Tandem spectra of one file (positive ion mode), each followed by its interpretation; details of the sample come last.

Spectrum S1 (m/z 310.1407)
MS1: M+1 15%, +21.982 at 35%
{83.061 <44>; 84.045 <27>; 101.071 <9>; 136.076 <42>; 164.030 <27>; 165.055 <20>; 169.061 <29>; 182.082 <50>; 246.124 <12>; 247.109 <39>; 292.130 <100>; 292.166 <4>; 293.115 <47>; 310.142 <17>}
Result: Likely Gln-Tyr, NC(=O)CCC(N)C(=O)NC(Cc1ccc(O)cc1)C(=O)O or a close isomer (C14H19N3O5, [M+H]+). Likely class: Carboxylic acids and derivatives. Retention time: 504 s. Collision energy 30.
Candidates for C14H19N3O5 [M+H]+, with the chance of each: Gln-Tyr, NC(=O)CCC(N)C(=O)NC(Cc1ccc(O)cc1)C(=O)O 0.71; other 0.29
Assigned peaks: m/z 310.142 C14H20N3O5+ (precursor); m/z 293.115 C14H17N2O5+ loss of NH3; m/z 292.130 C14H18N3O4+ loss of H2O; m/z 247.109 C13H15N2O3+ loss of CH5NO2; m/z 246.124 C13H16N3O2+ loss of CH2O2 + H2O; m/z 182.082 C9H12NO3+; m/z 169.061 C7H9N2O3+; m/z 165.055 C9H9O3+; m/z 136.076 C8H10NO+; m/z 101.071 C4H9N2O+; m/z 84.045 C4H6NO+; m/z 83.061 C4H7N2+

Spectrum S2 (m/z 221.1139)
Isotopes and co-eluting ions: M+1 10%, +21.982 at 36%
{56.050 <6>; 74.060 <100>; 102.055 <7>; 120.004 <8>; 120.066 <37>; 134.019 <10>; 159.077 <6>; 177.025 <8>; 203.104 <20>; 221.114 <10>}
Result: Tentatively threonyl-threonine, CC(O)C(N)C(=O)NC(C(=O)O)C(C)O or a related isomer (C8H16N2O5, [M+H]+). Retention time: 537 s. Collision energy 30.
Candidates for C8H16N2O5 [M+H]+, with the chance of each: threonyl-threonine, CC(O)C(N)C(=O)NC(C(=O)O)C(C)O 0.64; CC(O)C(N)C(=O)OC(C)C(N)C(=O)O 0.03; other 0.33
Assigned peaks: m/z 221.114 C8H17N2O5+ (precursor); m/z 203.104 C8H15N2O4+ loss of H2O; m/z 159.077 C6H11N2O3+ loss of C2H6O2; m/z 120.066 C4H10NO3+; m/z 102.055 C4H8NO2+; m/z 74.060 C3H8NO+; m/z 56.050 C3H6N+

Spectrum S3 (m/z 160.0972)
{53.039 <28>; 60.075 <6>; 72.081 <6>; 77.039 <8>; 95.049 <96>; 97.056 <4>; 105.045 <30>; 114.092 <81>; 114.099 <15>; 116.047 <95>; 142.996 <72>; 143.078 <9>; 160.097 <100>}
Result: C7H14NO3+; most likely C7H13NO3 as [M+H]+. No structure assigned. The spectrum may be mixed. Retention time: 454 s. Collision energy 30.
Assigned peaks: m/z 160.097 C7H14NO3+ (precursor); m/z 114.092 C6H12NO+ loss of CH2O2; m/z 95.049 C6H7O+ loss of CH7NO2; m/z 77.039 C6H5+ loss of CH9NO3; m/z 72.081 C4H10N+ loss of C3H4O3; m/z 53.039 C4H5+

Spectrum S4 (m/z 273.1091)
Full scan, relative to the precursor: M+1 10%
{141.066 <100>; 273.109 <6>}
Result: The ion is C11H17N2O6+. Retention time: 508 s. Collision energy 30.
Assigned peaks: m/z 273.109 C11H17N2O6+ (precursor); m/z 141.066 C6H9N2O2+

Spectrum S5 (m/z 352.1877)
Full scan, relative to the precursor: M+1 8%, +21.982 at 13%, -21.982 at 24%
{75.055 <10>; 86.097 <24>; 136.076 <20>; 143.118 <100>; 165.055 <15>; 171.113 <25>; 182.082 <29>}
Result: Tentatively Gly-Ile-Tyr, CCC(C)C(NC(=O)CN)C(=O)NC(Cc1ccc(O)cc1)C(=O)O or a related isomer (C17H25N3O5, [M+H]+). Retention time: 449 s. Collision energy 30.
Candidates for C17H25N3O5 [M+H]+, with the chance of each: Gly-Leu-Tyr, CC(C)CC(NC(=O)CN)C(=O)NC(Cc1ccc(O)cc1)C(=O)O 0.20; Gly-Ile-Tyr, CCC(C)C(NC(=O)CN)C(=O)NC(Cc1ccc(O)cc1)C(=O)O 0.12; other 0.68
Assigned peaks: m/z 182.082 C9H12NO3+; m/z 171.113 C8H15N2O2+; m/z 165.055 C9H9O3+; m/z 143.118 C7H15N2O+; m/z 136.076 C8H10NO+; m/z 86.097 C5H12N+; m/z 75.055 C2H7N2O+

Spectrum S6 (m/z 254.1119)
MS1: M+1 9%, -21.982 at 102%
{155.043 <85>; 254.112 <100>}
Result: C9H17N3NaO4+; most likely C9H17N3O4 as [M+Na]+. No structure assigned. Likely class: Carboxylic acids and derivatives. Another ion of the same compound would help confirm this. Retention time: 497 s. Collision energy 30.
Assigned peaks: m/z 254.112 C9H17N3NaO4+ (precursor); m/z 155.043 C4H8N2NaO3+ loss of C5H9NO

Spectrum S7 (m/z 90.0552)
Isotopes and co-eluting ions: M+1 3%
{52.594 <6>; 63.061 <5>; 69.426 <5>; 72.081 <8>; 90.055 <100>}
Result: The ion is C3H8NO2+. A better scan would help confirm this. Retention time: 492 s. Collision energy 30.

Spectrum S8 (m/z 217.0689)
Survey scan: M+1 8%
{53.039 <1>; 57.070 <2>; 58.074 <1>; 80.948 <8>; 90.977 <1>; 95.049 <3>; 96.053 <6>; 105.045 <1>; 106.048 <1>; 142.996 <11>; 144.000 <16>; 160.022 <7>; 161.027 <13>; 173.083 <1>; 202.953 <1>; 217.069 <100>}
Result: Fragments with one fitting formula: 95.049 C6H7O+, 57.070 C4H9+, 53.039 C4H5+. Retention time: 480 s. Collision energy 30.

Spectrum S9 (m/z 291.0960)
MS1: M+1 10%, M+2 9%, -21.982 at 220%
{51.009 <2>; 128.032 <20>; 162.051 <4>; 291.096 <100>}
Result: Tentative composition C12H16N2NaO5+. Retention time: 506 s. Collision energy 30.
Assigned peaks: m/z 291.096 C12H16N2NaO5+ (precursor); m/z 128.032 C3H7NNaO3+

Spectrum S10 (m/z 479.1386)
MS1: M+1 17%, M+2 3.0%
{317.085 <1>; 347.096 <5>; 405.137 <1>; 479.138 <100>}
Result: C17H28NaO14+; most likely C17H28O14 as [M+Na]+. No structure assigned. Retention time: 495 s. Collision energy 30.
Assigned peaks: m/z 479.138 C17H28NaO14+ (precursor); m/z 405.137 C15H26NaO11+ loss of C2H2O3; m/z 347.096 C12H20NaO10+; m/z 317.085 C11H18NaO9+

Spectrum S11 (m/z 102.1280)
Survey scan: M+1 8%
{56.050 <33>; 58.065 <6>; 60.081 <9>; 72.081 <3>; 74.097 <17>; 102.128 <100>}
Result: The ion is C6H16N+. Retention time: 503 s. Collision energy 30.

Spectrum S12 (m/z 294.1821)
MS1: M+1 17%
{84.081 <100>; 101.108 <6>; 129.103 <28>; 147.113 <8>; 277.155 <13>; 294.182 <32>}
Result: Tentatively Lysylphenylalanine, NCCCCC(N)C(=O)NC(Cc1ccccc1)C(=O)O or a related isomer (C15H23N3O3, [M+H]+). Retention time: 533 s. Collision energy 30.
Candidates for C15H23N3O3 [M+H]+, with the chance of each: Lysylphenylalanine, NCCCCC(N)C(=O)NC(Cc1ccccc1)C(=O)O 0.59; phenylalanyllysine, NCCCCC(NC(=O)C(N)Cc1ccccc1)C(=O)O 0.06; other 0.35
Assigned peaks: m/z 294.182 C15H24N3O3+ (precursor); m/z 277.155 C15H21N2O3+ loss of NH3; m/z 147.113 C6H15N2O2+; m/z 129.103 C6H13N2O+; m/z 101.108 C5H13N2+; m/z 84.081 C5H10N+

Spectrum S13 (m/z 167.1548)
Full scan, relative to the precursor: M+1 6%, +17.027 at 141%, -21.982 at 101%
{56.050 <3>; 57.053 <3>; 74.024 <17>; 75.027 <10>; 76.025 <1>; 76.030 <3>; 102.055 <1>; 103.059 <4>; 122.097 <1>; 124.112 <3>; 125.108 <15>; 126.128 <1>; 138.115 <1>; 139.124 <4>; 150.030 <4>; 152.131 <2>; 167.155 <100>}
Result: The ion is C10H19N2+. A better scan would help confirm this. Retention time: 521 s. Collision energy 30.

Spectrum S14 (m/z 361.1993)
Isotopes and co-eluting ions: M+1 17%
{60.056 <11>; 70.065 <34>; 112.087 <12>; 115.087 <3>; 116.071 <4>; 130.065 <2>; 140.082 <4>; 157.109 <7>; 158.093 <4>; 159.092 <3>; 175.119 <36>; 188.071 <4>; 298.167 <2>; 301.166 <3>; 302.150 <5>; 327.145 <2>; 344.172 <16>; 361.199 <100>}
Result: Tentatively tryptophylarginine, NC(N)=NCCCC(NC(=O)C(N)Cc1c[nH]c2ccccc12)C(=O)O or a related isomer (C17H24N6O3, [M+H]+). Retention time: 529 s. Collision energy 30.
Candidates for C17H24N6O3 [M+H]+, with the chance of each: N=C(N)NCCCC(N)C(=O)NC(Cc1c[nH]c2ccccc12)C(=O)O 0.23; tryptophylarginine, NC(N)=NCCCC(NC(=O)C(N)Cc1c[nH]c2ccccc12)C(=O)O 0.16; NC(N)=NCCCC(N)C(=O)OC(=O)C(N)Cc1c[nH]c2ccccc12 0.09; other 0.52
Assigned peaks: m/z 361.199 C17H25N6O3+ (precursor); m/z 344.172 C17H22N5O3+ loss of NH3; m/z 302.150 C16H20N3O3+ loss of CH5N3; m/z 301.166 C16H21N4O2+ loss of CH4N2O; m/z 298.167 C16H20N5O+ loss of CH5NO2; m/z 188.071 C11H10NO2+; m/z 175.119 C6H15N4O2+; m/z 159.092 C10H11N2+; m/z 158.093 C6H12N3O2+; m/z 157.109 C6H13N4O+; m/z 140.082 C6H10N3O+; m/z 130.065 C9H8N+; m/z 116.071 C5H10NO2+; m/z 115.087 C5H11N2O+; m/z 112.087 C5H10N3+; m/z 70.065 C4H8N+

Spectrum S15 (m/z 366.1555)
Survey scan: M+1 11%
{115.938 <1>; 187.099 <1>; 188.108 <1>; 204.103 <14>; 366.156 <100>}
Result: Tentative composition C18H24NO7+. A better scan would help confirm this. Retention time: 450 s. Collision energy 30.
Assigned peaks: m/z 366.156 C18H24NO7+ (precursor); m/z 204.103 C12H14NO2+; m/z 188.108 C12H14NO+

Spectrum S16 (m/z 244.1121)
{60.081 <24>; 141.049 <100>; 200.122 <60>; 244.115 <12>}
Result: [M+H]+ of C10H17N3O2S, probably S-methyl-ergothioneine, CSc1ncc(CC(C(=O)[O-])[N+](C)(C)C)[nH]1. Retention time: 452 s. Collision energy 30.
Candidates for C10H17N3O2S [M+H]+, with the chance of each: S-methyl-ergothioneine, CSc1ncc(CC(C(=O)[O-])[N+](C)(C)C)[nH]1 0.80; other 0.20
Assigned peaks: m/z 244.115 C10H18N3O2S+ (precursor); m/z 200.122 C9H18N3S+ loss of CO2; m/z 141.049 C6H9N2S+; m/z 60.081 C3H10N+ protonated trimethylamine

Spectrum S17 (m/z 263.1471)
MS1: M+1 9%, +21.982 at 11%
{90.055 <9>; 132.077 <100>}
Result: The ion is C8H19N6O4+. Retention time: 492 s. Collision energy 30.
Assigned peaks: m/z 132.077 C4H10N3O2+; m/z 90.055 C3H8NO2+

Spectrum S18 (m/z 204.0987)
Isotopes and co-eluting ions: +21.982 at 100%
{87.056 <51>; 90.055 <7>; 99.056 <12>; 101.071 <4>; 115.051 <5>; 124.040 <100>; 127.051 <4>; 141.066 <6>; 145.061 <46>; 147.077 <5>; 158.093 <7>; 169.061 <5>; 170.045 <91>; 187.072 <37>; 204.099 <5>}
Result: Tentatively Asn-Ala, CC(NC(=O)C(N)CC(N)=O)C(=O)O or a related isomer (C7H13N3O4, [M+H]+). Retention time: 539 s. Collision energy 30.
Candidates for C7H13N3O4 [M+H]+, with the chance of each: Asn-Ala, CC(NC(=O)C(N)CC(N)=O)C(=O)O 0.67; other 0.33
Assigned peaks: m/z 204.099 C7H14N3O4+ (precursor); m/z 187.072 C7H11N2O4+ loss of NH3; m/z 169.061 C7H9N2O3+ loss of H2O + NH3; m/z 158.093 C6H12N3O2+ loss of CH2O2; m/z 147.077 C5H11N2O3+ loss of C2H3NO; m/z 145.061 C5H9N2O3+ loss of C2H5NO; m/z 141.066 C6H9N2O2+ loss of CH5NO2; m/z 127.051 C5H7N2O2+ loss of C2H7NO2; m/z 124.040 C6H6NO2+ loss of CH8N2O2; m/z 115.051 C4H7N2O2+ loss of C3H7NO2; m/z 101.071 C4H9N2O+; m/z 99.056 C4H7N2O+; m/z 90.055 C3H8NO2+; m/z 87.056 C3H7N2O+

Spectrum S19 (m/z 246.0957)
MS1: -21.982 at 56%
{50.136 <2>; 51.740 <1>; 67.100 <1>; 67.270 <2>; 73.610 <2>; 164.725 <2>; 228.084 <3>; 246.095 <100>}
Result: Tentative composition C8H17NNaO6+. A better scan would help confirm this. Retention time: 463 s. Collision energy 30.

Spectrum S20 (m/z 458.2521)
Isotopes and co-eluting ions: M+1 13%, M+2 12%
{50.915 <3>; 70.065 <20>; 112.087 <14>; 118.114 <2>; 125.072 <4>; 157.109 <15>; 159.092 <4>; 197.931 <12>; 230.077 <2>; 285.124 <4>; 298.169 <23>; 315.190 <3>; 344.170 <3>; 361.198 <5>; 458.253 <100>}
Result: Tentatively NC(N)=NCCCC(N)C(=O)NC(Cc1c[nH]c2ccccc12)C(=O)N1CCCC1C(=O)O or a related isomer (C22H31N7O4, [M+H]+). Retention time: 518 s. Collision energy 30.
Candidates for C22H31N7O4 [M+H]+, with the chance of each: NC(N)=NCCCC(N)C(=O)NC(Cc1c[nH]c2ccccc12)C(=O)N1CCCC1C(=O)O 0.60; other 0.40
Assigned peaks: m/z 458.253 C22H32N7O4+ (precursor); m/z 361.198 C17H25N6O3+ loss of C5H7NO; m/z 315.190 C13H25N5O4+•; m/z 298.169 C18H22N2O2+•; m/z 285.124 C16H17N2O3+; m/z 159.092 C10H11N2+; m/z 157.109 C6H13N4O+; m/z 125.072 C6H9N2O+; m/z 112.087 C5H10N3+; m/z 70.065 C4H8N+

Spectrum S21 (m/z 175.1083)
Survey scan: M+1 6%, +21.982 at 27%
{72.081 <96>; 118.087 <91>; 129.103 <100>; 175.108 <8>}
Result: Likely Gly-Val, CC(C)C(NC(=O)CN)C(=O)O or a close isomer (C7H14N2O3, [M+H]+). Retention time: 483 s. Collision energy 30.
Candidates for C7H14N2O3 [M+H]+, with the chance of each: Gly-Val, CC(C)C(NC(=O)CN)C(=O)O 0.80; other 0.20
Assigned peaks: m/z 175.108 C7H15N2O3+ (precursor); m/z 129.103 C6H13N2O+ loss of CH2O2; m/z 118.087 C5H12NO2+ loss of C2H3NO; m/z 72.081 C4H10N+

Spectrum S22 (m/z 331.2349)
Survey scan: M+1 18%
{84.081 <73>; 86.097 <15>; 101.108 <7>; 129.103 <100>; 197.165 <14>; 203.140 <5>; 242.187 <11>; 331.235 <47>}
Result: Tentatively Lys-Ala-Leu, CC(C)CC(NC(=O)C(C)NC(=O)C(N)CCCCN)C(=O)O or a related isomer (C15H30N4O4, [M+H]+). Likely class: Polypeptides. Retention time: 533 s. Collision energy 30.
Candidates for C15H30N4O4 [M+H]+, with the chance of each: Lys-Ala-Ile, CCC(C)C(NC(=O)C(C)NC(=O)C(N)CCCCN)C(=O)O 0.30; Lys-Ala-Leu, CC(C)CC(NC(=O)C(C)NC(=O)C(N)CCCCN)C(=O)O 0.12; Lys-Ile-Ala, CCC(C)C(NC(=O)C(N)CCCCN)C(=O)NC(C)C(=O)O 0.05; other 0.53
Assigned peaks: m/z 331.235 C15H31N4O4+ (precursor); m/z 242.187 C12H24N3O2+ loss of C3H7NO2; m/z 203.140 C9H19N2O3+; m/z 197.165 C11H21N2O+; m/z 129.103 C6H13N2O+; m/z 101.108 C5H13N2+; m/z 86.097 C5H12N+; m/z 84.081 C5H10N+

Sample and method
Organism or sample type: Homo sapiens
MS platform: Thermo Q Exactive Plus Orbitrap
Method: HILIC, positive mode
Material: jejunum lumen supernatant
Time: time point 9
Run details: factor: Time point 9
Study: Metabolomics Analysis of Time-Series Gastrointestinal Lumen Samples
